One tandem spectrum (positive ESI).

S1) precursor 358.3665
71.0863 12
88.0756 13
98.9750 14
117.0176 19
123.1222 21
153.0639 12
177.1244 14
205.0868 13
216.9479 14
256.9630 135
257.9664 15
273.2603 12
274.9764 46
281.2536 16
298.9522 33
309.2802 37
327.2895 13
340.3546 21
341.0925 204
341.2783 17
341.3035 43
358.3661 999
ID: Ion formula probably C22H48NO2+. tR 212 s.

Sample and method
Organism: Ovis aries
Study design: Pregnant sheep were exposed to three doses of bisphenol A (BPA) during gestation, and plasma lipid profiles were compared with untreated controls. The aim is to test whether gestational BPA exposure alters circulating free fatty acids and causes dyslipidemia.
Sample metadata: dose: medium; treatment: gestational BPA; material: plasma
Study: Metabolomics Workbench ST000686 - GNPS - Lipodomics and Gestational bisphenol A (BPA) exposure
MassIVE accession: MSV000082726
